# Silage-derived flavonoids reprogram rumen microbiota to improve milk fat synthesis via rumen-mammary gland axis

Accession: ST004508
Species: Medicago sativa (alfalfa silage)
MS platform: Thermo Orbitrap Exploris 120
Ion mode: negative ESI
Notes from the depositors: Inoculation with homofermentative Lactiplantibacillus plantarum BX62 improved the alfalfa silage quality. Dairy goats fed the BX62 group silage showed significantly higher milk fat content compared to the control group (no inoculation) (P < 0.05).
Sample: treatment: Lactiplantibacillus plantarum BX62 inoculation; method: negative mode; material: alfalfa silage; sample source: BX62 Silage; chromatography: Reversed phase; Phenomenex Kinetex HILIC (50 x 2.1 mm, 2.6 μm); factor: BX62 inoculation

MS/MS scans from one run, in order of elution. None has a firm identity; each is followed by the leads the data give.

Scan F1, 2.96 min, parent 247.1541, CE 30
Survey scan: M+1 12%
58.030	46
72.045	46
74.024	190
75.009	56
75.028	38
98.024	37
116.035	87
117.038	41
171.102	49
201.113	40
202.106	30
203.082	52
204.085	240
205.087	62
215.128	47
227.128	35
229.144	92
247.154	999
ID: Ion C12H23O5-, likely [M-H]- of C12H24O5; structure open.

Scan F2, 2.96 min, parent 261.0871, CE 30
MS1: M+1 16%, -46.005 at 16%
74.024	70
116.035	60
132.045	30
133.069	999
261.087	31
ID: Best ion formula, uncertain: C13H13N2O4-. The call may need more than this one scan. Much of the strong signal is not assigned to this ion.

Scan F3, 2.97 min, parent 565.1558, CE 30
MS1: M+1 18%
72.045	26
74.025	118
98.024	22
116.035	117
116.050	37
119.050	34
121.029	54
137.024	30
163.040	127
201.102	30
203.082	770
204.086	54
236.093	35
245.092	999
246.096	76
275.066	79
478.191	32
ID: By mass alone: 116.035 C4H6NO3-, 74.025 C2H4NO2-. Candidate ion formulas, none certain: C27H25N4O10- (score 0.32, explains 91%).

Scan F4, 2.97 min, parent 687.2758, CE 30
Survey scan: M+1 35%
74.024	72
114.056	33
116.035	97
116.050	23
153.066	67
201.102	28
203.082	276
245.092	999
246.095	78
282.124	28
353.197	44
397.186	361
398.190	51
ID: By mass alone: 153.066 C7H9N2O2-, 116.035 C4H6NO3-, 74.024 C2H4NO2-. Candidate ion formulas, none certain: C35H39N6O9- (score 0.34, explains 100%).

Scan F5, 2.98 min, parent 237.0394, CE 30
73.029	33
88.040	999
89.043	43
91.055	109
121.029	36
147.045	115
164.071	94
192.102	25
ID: Best ion formula, uncertain: C11H9O6-. Much of the strong signal is not assigned to this ion. The spectrum may be mixed.

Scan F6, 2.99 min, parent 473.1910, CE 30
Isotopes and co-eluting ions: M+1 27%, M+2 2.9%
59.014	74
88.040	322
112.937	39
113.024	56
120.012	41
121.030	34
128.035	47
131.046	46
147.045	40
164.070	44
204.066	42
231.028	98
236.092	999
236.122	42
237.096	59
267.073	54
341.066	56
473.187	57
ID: Best ion formula, uncertain: C24H29N2O8-. Estimated probability 0.51.
Peak assignments: 59.014: C2H3O2- | 88.040: C3H6NO2- | 113.024: C5H5O3- | 128.035: C5H6NO3- | 131.046: C4H7N2O3- | 147.045: C9H7O2- | 164.070: C9H10NO2- | 204.066: C11H10NO3- | 231.028: C12H7O5- | 236.092: C12H14NO4- | 341.066: C18H13O7- | 473.187: precursor

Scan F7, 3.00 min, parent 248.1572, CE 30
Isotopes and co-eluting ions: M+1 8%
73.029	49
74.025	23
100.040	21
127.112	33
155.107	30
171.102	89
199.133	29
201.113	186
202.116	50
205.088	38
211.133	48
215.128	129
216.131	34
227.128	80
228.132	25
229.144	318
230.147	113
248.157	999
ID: Ion C12H23O5-, likely [M-H]- of C12H24O5; structure open. The selected precursor is its M+1 isotope peak. Estimated probability 0.90.

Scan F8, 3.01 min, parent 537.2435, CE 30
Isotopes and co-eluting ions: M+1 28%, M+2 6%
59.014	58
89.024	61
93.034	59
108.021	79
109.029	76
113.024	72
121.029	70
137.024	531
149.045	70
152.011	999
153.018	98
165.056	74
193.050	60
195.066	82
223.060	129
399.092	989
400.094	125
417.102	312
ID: By mass alone: 149.045 C5H9O5-, 113.024 C5H5O3-, 109.029 C6H5O2-, 93.034 C6H5O-, 89.024 C3H5O3-, 59.014 C2H3O2-.

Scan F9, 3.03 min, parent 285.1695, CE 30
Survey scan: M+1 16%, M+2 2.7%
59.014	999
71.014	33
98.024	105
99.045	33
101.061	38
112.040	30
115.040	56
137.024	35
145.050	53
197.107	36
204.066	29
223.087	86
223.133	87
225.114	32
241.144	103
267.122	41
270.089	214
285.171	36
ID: Candidate ion formulas, none certain: C15H25O5- (score 0.75, explains 56%). If right, neutral C15H26O5, [M-H]-. Under C15H25O5-: main product ions: 241.144 C13H21O4-, 223.133 C13H19O3-, 145.050 C6H9O4-, 115.040 C5H7O3-, 59.014 C2H3O2-.

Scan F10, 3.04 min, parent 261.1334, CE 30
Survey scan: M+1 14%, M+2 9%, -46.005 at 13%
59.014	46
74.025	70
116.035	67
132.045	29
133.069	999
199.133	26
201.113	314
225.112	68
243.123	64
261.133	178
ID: The ion is C12H21O6-. Much of the strong signal is not assigned to this ion.

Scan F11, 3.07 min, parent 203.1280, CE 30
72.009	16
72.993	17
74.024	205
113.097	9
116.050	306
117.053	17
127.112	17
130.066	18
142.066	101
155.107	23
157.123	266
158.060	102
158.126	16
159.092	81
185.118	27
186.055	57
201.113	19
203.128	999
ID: The ion is C10H19O4-. The spectrum may be mixed.

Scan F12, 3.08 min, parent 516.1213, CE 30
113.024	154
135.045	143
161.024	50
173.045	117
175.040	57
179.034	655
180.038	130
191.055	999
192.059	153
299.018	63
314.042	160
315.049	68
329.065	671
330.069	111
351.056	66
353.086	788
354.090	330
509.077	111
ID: [M-H]- of C25H24O12: Isochlorogenic acid A, O=C(C=Cc1ccc(O)c(O)c1)OC1CC(O)(C(=O)O)CC(OC(=O)C=Cc2ccc(O)c(O)c2)C1O, or an isomer much like it. The selected precursor is its M+1 isotope peak. Estimated probability 0.93. The spectrum may be mixed.

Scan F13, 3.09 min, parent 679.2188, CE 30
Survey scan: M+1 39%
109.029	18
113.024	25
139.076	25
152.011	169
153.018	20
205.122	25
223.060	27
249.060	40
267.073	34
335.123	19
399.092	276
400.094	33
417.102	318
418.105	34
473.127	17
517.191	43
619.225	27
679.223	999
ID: By mass alone: 139.076 C8H11O2-, 113.024 C5H5O3-, 109.029 C6H5O2-. Candidate ion formulas, none certain: C27H39N2O18- (score 0.15, explains 93%).

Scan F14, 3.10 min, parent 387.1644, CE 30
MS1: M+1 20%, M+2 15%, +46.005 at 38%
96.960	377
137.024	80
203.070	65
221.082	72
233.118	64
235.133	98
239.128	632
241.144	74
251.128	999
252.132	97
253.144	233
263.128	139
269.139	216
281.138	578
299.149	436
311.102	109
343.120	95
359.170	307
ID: Best ion formula, uncertain: C18H27O9-. Estimated probability 0.76.
Peak assignments: 137.024: C7H5O3- | 203.070: C12H11O3- | 233.118: C14H17O3- | 235.133: C14H19O3- | 239.128: C13H19O4- | 241.144: C13H21O4- | 251.128: C14H19O4- | 253.144: C14H21O4- | 263.128: C15H19O4- | 269.139: C14H21O5- | 281.138: C15H21O5- | 299.149: C15H23O6- | 359.170: C17H27O8-

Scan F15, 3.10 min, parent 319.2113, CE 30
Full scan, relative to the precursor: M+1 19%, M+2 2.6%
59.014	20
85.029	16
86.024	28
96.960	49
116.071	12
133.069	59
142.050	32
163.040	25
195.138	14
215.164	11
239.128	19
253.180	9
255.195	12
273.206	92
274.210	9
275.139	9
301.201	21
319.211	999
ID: The ion is C16H31O6-.

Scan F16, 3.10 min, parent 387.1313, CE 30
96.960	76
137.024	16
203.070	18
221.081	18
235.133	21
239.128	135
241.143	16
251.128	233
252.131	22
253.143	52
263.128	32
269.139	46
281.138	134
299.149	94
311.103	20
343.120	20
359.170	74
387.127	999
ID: Candidate ion formulas, none certain: C16H24N2O7P- (score 0.11, explains 80%). The spectrum may be mixed.

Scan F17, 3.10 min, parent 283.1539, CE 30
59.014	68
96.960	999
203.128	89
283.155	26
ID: The ion is C15H23O5-. A better scan would help confirm this. The spectrum may be mixed.

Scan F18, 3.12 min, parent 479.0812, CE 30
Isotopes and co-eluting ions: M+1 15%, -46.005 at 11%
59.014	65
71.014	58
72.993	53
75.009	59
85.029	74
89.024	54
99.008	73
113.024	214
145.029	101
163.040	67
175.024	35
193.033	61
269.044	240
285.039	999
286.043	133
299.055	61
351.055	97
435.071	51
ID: Best ion formula, uncertain: C21H19O13-. Estimated probability 0.78.
Peak assignments: 59.014: C2H3O2- | 71.014: C3H3O2- | 72.993: C2HO3- | 75.009: C2H3O3- | 85.029: C4H5O2- | 89.024: C3H5O3- | 99.008: C4H3O3- | 113.024: C5H5O3- | 145.029: C9H5O2- | 163.040: C9H7O3- | 269.044: C15H9O5- | 285.039: C15H9O6- | 299.055: C16H11O6-

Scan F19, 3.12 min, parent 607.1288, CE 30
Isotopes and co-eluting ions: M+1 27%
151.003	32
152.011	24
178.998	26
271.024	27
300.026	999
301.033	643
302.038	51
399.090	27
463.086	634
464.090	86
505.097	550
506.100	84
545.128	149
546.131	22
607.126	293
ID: Tentatively CC(O)(CC(=O)O)CC(=O)OCC1OC(Oc2c(-c3ccc(O)c(O)c3)oc3cc(O)cc(O)c3c2=O)C(O)C(O)C1O or a related isomer (C27H28O16, [M-H]-). Estimated probability 0.55.
Chance of each structure for C27H28O16 [M-H]-: CC(O)(CC(=O)O)CC(=O)OCC1OC(Oc2c(-c3ccc(O)c(O)c3)oc3cc(O)cc(O)c3c2=O)C(O)C(O)C1O, p=0.55 | none of these, p=0.45
Peak assignments: 300.026: C15H8O7-• | 301.033: C15H9O7- | 463.086: C21H19O12- | 505.097: C23H21O13- | 545.128: C26H25O13- | 607.126: precursor

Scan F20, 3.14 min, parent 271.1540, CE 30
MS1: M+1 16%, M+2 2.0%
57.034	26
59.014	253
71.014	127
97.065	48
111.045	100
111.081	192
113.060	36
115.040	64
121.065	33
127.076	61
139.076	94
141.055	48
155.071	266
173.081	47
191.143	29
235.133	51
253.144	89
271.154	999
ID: Tentatively the lipid FA 14:2;O3 (C14H24O5, [M-H]-). Estimated probability 0.53.
Peak assignments: 57.034: C3H5O- | 59.014: C2H3O2- | 71.014: C3H3O2- | 97.065: C6H9O- | 111.045: C6H7O2- | 111.081: C7H11O- | 113.060: C6H9O2- | 115.040: C5H7O3- | 121.065: C8H9O- | 127.076: C7H11O2- | 139.076: C8H11O2- | 141.055: C7H9O3- | 155.071: C8H11O3- | 173.081: C8H13O4- | 191.143: C13H19O- | 235.133: C14H19O3- | 253.144: C14H21O4- | 271.154: precursor

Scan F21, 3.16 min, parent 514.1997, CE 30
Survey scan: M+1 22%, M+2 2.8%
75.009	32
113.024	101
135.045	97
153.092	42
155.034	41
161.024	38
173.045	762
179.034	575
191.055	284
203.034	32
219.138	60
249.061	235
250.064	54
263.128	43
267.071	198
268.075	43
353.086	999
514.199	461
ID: Ion C24H33O12-, likely [M-H]- of C24H34O12; structure open. The selected precursor is its M+1 isotope peak. Estimated probability 0.92.

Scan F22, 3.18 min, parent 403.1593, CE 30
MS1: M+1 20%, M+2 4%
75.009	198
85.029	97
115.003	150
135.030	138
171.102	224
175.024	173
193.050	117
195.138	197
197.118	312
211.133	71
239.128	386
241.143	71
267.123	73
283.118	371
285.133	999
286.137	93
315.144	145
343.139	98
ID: [M-H]- of C18H28O10; probably O=C(O)CCCCCCCC1OC(O)CC1C1(O)C(=O)OC2C(O)COC21O or a near isomer. Estimated probability 0.72.
Chance of each structure for C18H28O10 [M-H]-: O=C(O)CCCCCCCC1OC(O)CC1C1(O)C(=O)OC2C(O)COC21O, p=0.72 | none of these, p=0.28
Peak assignments: 75.009: C2H3O3- | 85.029: C4H5O2- | 115.003: C4H3O4- | 135.030: C4H7O5- | 171.102: C9H15O3- | 175.024: C6H7O6- | 193.050: C10H9O4- | 195.138: C12H19O2- | 197.118: C11H17O3- | 211.133: C12H19O3- | 239.128: C13H19O4- | 241.143: C13H21O4- | 267.123: C14H19O5- | 283.118: C14H19O6- | 285.133: C14H21O6- | 315.144: C15H23O7- | 343.139: C16H23O8-

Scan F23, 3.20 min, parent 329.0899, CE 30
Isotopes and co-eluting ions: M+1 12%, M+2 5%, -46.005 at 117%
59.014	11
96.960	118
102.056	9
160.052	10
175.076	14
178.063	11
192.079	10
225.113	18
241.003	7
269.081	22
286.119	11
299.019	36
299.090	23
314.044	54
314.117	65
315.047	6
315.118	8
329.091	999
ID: The ion is C11H21O9S-. Another ion of the same compound would help confirm this.

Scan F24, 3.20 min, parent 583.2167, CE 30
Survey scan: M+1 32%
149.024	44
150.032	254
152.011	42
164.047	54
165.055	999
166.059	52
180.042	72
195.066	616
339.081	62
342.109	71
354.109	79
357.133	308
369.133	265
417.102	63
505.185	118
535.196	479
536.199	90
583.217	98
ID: Tentatively buddlenol B, COc1cc(C(O)C(CO)Oc2c(OC)cc(C3Oc4c(OC)cc(C=CCO)cc4C3CO)cc2OC)ccc1O or a related isomer (C31H36O11, [M-H]-). Estimated probability 0.51.
Chance of each structure for C31H36O11 [M-H]-: buddlenol B, COc1cc(C(O)C(CO)Oc2c(OC)cc(C3Oc4c(OC)cc(C=CCO)cc4C3CO)cc2OC)ccc1O, p=0.35 | Ficusesquilignan A, COc1cc(C(O)C(CO)Oc2ccc(C3OCC4C(c5cc(OC)c(O)c(OC)c5)OCC34)cc2OC)ccc1O, p=0.03 | none of these, p=0.62
Peak assignments: 149.024: C8H5O3- | 150.032: C8H6O3-• | 165.055: C9H9O3- | 195.066: C10H11O4- | 357.133: C20H21O6- | 369.133: C21H21O6- | 505.185: C29H29O8- | 535.196: C30H31O9- | 583.217: precursor

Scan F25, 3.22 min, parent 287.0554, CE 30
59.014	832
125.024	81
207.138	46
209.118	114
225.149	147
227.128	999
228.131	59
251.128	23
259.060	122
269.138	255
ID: By mass alone: 125.024 C6H5O3-, 59.014 C2H3O2-. The spectrum may be mixed.
